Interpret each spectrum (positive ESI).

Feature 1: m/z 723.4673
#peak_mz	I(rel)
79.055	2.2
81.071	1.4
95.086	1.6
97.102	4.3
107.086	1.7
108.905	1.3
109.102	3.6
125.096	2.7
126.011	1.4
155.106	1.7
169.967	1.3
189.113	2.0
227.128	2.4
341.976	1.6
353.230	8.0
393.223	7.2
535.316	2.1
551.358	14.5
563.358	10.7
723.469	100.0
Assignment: Low-mass fragments fit 125.096 C8H13O+, 109.102 C8H13+, 107.086 C8H11+, 97.102 C7H13+, 95.086 C7H11+, 79.055 C6H7+. Elutes at 9.5 min.

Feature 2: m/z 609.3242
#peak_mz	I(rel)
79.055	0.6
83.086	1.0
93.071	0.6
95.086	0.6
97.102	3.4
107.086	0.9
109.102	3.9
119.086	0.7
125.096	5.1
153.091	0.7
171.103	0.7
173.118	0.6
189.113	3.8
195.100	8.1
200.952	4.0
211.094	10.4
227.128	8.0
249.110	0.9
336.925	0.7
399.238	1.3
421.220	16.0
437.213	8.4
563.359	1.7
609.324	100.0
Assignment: Tentative composition C30H50NaO11+. Elutes at 9.3 min.
Annotated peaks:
  83.086 C6H11+
  97.102 C7H13+
  107.086 C8H11+
  109.102 C8H13+
  119.086 C9H11+
  125.096 C8H13O+
  153.091 C9H13O2+
  171.103 C9H15O3+
  189.113 C9H17O4+
  195.100 C9H16NaO3+
  200.952 C2HO11+
  211.094 C9H16NaO4+
  227.128 C12H19O4+
  249.110 C12H18NaO4+
  399.238 C21H35O7+
  421.220 C21H34NaO7+
  609.324 precursor

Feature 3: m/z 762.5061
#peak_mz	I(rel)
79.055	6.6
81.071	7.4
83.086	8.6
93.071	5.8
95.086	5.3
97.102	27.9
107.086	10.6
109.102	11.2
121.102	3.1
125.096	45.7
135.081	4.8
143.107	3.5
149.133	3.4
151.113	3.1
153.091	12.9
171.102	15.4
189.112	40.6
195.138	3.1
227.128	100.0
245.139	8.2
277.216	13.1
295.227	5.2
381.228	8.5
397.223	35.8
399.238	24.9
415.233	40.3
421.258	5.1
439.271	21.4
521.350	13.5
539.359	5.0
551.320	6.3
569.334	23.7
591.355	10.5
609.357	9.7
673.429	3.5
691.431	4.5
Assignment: Low-mass fragments fit 125.096 C8H13O+, 109.102 C8H13+, 107.086 C8H11+, 97.102 C7H13+, 95.086 C7H11+, 93.071 C7H9+, 83.086 C6H11+. Elutes at 9.2 min.

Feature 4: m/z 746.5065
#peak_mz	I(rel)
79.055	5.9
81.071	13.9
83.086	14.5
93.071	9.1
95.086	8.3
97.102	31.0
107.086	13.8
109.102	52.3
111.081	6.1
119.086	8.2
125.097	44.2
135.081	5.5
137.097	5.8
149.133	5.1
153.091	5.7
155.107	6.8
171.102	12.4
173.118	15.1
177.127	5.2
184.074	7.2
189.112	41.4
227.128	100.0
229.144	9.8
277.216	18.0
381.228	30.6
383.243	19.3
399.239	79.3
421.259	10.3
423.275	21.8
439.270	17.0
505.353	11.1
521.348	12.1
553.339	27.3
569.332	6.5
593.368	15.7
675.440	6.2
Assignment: C39H72NO12+; most likely C39H68O12 as [M+NH4]+. No structure assigned. Elutes at 9.5 min.
Annotated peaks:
  79.055 C6H7+
  81.071 C6H9+
  83.086 C6H11+
  93.071 C7H9+
  95.086 C7H11+
  97.102 C7H13+
  107.086 C8H11+
  109.102 C8H13+
  111.081 C7H11O+
  119.086 C9H11+
  125.097 C8H13O+
  135.081 C9H11O+
  137.097 C9H13O+
  149.133 C11H17+
  153.091 C9H13O2+
  155.107 C9H15O2+
  171.102 C9H15O3+
  173.118 C9H17O3+
  177.127 C12H17O+
  189.112 C9H17O4+
  227.128 C12H19O4+
  229.144 C12H21O4+
  277.216 C18H29O2+
  381.228 C21H33O6+
  383.243 C21H35O6+
  399.239 C21H35O7+
  423.275 C24H39O6+
  439.270 C24H39O7+

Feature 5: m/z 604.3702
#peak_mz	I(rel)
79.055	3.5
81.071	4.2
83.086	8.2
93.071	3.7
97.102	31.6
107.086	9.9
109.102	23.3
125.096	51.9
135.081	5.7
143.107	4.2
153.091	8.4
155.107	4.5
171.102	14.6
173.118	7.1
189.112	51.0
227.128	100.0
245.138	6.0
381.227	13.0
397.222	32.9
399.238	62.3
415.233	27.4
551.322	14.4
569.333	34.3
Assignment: Tentative composition C30H54NO11+. Elutes at 9.3 min.
Annotated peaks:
  81.071 C6H9+
  83.086 C6H11+
  97.102 C7H13+
  107.086 C8H11+
  109.102 C8H13+
  125.096 C8H13O+
  135.081 C9H11O+
  143.107 C8H15O2+
  153.091 C9H13O2+
  155.107 C9H15O2+
  171.102 C9H15O3+
  173.118 C9H17O3+
  189.112 C9H17O4+
  227.128 C12H19O4+
  245.138 C12H21O5+
  381.227 C21H33O6+
  397.222 C21H33O7+
  399.238 C21H35O7+
  415.233 C21H35O8+
  551.322 C30H47O9+
  569.333 C30H49O10+

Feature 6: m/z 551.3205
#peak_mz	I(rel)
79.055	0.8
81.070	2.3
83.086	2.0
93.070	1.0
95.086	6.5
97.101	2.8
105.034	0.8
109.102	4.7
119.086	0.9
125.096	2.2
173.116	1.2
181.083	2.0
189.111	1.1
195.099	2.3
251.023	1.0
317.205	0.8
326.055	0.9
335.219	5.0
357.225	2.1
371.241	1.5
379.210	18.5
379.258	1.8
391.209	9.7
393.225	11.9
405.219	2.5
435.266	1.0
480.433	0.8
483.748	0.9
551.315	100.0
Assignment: Low-mass fragments fit 119.086 C9H11+, 109.102 C8H13+, 97.101 C7H13+, 95.086 C7H11+, 93.070 C7H9+, 83.086 C6H11+, 81.070 C6H9+. Elutes at 9.4 min.

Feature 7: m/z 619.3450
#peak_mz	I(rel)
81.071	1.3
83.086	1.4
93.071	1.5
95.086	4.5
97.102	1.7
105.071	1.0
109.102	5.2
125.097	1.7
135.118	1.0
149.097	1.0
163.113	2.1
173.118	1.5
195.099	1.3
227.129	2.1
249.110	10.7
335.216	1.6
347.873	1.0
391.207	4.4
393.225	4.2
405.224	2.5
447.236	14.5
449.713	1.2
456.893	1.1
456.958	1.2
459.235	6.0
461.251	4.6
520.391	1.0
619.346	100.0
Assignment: Low-mass fragments fit 173.118 C9H17O3+, 149.097 C10H13O+, 125.097 C8H13O+, 109.102 C8H13+, 97.102 C7H13+, 95.086 C7H11+, 93.071 C7H9+, 81.071 C6H9+. Elutes at 9.5 min.

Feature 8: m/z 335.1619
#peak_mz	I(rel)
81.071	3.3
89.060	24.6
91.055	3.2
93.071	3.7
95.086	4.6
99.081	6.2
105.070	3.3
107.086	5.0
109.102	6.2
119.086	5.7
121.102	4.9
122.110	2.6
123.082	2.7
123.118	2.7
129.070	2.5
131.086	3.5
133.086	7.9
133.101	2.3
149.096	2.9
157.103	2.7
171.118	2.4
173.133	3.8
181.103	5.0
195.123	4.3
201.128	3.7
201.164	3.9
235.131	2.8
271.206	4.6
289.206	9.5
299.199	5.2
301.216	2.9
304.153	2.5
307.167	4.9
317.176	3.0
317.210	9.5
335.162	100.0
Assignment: Precursor loses CO to 307.167. Low-mass fragments fit 173.133 C13H17+, 171.118 C13H15+, 149.096 C10H13O+, 133.101 C10H13+, 133.086 C6H13O3+, 131.086 C10H11+, 123.118 C9H15+, 121.102 C9H13+, 119.086 C9H11+, 109.102 C8H13+, 105.070 C8H9+, 99.081 C6H11O+, 95.086 C7H11+, 93.071 C7H9+, 91.055 C7H7+, 89.060 C4H9O2+, 81.071 C6H9+. Commonly read as 133.086 (polyethylene glycol unit), 89.060 (polyethylene glycol unit), though other structures fit. Elutes at 9.5 min.

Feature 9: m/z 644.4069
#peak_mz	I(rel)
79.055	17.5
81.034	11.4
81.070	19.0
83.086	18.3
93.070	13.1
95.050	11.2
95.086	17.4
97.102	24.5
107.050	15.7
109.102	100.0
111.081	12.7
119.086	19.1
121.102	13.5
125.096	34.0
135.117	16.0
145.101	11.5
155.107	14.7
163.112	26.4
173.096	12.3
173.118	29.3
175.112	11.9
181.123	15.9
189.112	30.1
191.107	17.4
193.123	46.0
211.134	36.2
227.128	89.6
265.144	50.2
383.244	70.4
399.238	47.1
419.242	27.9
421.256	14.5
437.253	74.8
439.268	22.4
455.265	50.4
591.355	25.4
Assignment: Low-mass fragments fit 173.118 C9H17O3+, 163.112 C11H15O+, 155.107 C9H15O2+, 145.101 C11H13+, 135.117 C10H15+, 125.096 C8H13O+, 121.102 C9H13+, 119.086 C9H11+, 111.081 C7H11O+, 109.102 C8H13+, 107.050 C7H7O+, 97.102 C7H13+, 95.086 C7H11+, 95.050 C6H7O+, 93.070 C7H9+, 83.086 C6H11+, 81.070 C6H9+, 79.055 C6H7+. Elutes at 9.4 min.

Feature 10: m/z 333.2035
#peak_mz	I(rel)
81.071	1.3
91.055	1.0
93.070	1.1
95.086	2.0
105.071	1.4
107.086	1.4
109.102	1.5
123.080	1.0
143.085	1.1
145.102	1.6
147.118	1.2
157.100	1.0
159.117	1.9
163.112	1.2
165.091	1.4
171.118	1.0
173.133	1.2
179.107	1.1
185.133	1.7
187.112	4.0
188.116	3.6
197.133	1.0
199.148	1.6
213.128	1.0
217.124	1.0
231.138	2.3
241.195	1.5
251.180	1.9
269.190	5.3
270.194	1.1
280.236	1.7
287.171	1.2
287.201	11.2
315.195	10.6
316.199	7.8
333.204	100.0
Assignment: Tentative composition C18H30NaO4+. This spectrum alone may not be enough to confirm it. Elutes at 9.3 min.

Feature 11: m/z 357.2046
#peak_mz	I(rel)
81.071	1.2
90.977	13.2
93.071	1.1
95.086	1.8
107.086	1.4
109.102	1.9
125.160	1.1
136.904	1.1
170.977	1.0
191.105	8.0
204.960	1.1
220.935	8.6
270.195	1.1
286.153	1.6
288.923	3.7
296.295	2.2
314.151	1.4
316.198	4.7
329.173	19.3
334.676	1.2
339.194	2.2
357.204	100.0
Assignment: Tentative composition C20H30NaO4+. This ion alone may not settle the call. Elutes at 9.5 min.

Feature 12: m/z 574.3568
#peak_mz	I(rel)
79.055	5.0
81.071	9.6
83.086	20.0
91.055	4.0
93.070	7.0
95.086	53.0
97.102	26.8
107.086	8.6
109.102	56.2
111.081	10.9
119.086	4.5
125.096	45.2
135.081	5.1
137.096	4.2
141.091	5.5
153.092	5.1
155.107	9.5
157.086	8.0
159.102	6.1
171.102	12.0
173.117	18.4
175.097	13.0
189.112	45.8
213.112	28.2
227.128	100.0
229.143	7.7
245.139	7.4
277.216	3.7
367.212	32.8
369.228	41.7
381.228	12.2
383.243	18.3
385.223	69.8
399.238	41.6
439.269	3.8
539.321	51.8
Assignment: Precursor loses H2O + NH3 to 539.321. Low-mass fragments fit 173.117 C9H17O3+, 171.102 C9H15O3+, 159.102 C8H15O3+, 157.086 C8H13O3+, 155.107 C9H15O2+, 153.092 C9H13O2+, 141.091 C8H13O2+, 135.081 C9H11O+, 125.096 C8H13O+, 111.081 C7H11O+, 109.102 C8H13+, 107.086 C8H11+, 97.102 C7H13+, 95.086 C7H11+, 93.070 C7H9+, 83.086 C6H11+, 81.071 C6H9+, 79.055 C6H7+. Elutes at 9.5 min.

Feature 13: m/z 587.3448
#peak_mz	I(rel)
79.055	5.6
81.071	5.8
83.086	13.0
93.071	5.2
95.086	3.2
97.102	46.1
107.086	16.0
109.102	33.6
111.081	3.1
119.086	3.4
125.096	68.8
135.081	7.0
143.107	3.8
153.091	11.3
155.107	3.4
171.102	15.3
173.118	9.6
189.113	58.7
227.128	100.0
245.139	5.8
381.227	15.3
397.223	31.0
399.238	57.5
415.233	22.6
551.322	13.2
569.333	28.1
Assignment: Tentative composition C30H51O11+. Elutes at 9.2 min.
Annotated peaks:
  79.055 C6H7+
  81.071 C6H9+
  83.086 C6H11+
  93.071 C7H9+
  97.102 C7H13+
  107.086 C8H11+
  109.102 C8H13+
  125.096 C8H13O+
  135.081 C9H11O+
  153.091 C9H13O2+
  171.102 C9H15O3+
  173.118 C9H17O3+
  189.113 C9H17O4+
  227.128 C12H19O4+
  245.139 C12H21O5+
  397.223 C21H33O7+
  399.238 C21H35O7+
  415.233 C21H35O8+
  551.322 C30H47O9+
  569.333 C30H49O10+

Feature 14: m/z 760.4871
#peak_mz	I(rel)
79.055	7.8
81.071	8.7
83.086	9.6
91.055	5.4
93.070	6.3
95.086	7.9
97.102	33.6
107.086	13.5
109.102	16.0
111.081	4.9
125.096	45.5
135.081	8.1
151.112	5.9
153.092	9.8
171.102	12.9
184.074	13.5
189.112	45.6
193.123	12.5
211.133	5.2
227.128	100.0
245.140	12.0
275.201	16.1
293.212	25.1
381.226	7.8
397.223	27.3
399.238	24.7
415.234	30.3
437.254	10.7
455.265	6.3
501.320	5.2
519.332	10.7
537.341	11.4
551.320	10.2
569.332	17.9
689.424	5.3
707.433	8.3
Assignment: C39H70NO13+; most likely C39H66O13 as [M+NH4]+. No structure assigned. Elutes at 9.5 min.
Annotated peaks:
  79.055 C6H7+
  81.071 C6H9+
  83.086 C6H11+
  91.055 C7H7+
  93.070 C7H9+
  95.086 C7H11+
  97.102 C7H13+
  107.086 C8H11+
  109.102 C8H13+
  111.081 C7H11O+
  125.096 C8H13O+
  135.081 C9H11O+
  151.112 C10H15O+
  153.092 C9H13O2+
  171.102 C9H15O3+
  184.074 C9H12O4+•
  189.112 C9H17O4+
  193.123 C12H17O2+
  211.133 C12H19O3+
  227.128 C12H19O4+
  245.140 C12H21O5+
  275.201 C18H27O2+
  293.212 C18H29O3+
  397.223 C21H33O7+
  399.238 C21H35O7+
  415.234 C21H35O8+
  437.254 C24H37O7+
  455.265 C24H39O8+
  569.332 C30H49O10+

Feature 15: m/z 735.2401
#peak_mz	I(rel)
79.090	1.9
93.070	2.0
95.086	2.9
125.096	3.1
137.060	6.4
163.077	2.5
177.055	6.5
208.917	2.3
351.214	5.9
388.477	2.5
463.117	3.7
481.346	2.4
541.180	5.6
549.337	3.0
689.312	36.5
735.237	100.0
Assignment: Low-mass fragments fit 125.096 C8H13O+, 95.086 C7H11+, 93.070 C7H9+. Elutes at 9.3 min.

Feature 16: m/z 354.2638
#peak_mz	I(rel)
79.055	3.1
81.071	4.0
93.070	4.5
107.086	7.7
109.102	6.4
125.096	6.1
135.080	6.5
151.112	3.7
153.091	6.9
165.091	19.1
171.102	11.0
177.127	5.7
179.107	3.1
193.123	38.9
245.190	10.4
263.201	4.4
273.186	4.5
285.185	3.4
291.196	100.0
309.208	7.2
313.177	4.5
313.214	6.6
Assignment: C20H36NO4+; most likely C20H32O4 as [M+NH4]+. No structure assigned. Elutes at 9.5 min.
Annotated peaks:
  93.070 C7H9+
  107.086 C8H11+
  109.102 C8H13+
  125.096 C8H13O+
  135.080 C9H11O+
  153.091 C9H13O2+
  165.091 C10H13O2+
  171.102 C9H15O3+
  177.127 C12H17O+
  193.123 C12H17O2+
  245.190 C17H25O+
  263.201 C17H27O2+
  273.186 C18H25O2+
  291.196 C18H27O3+
  309.208 C18H29O4+

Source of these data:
Species: Mus musculus
Acquired on: Q Exactive
Sample metadata: extract: methanol-water (4:1); health: healthy; material: feces; method: C18 reverse phase, positive ESI, Q Exactive
Dataset: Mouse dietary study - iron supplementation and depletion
Keywords: Dietary study, iron, metals
Accession: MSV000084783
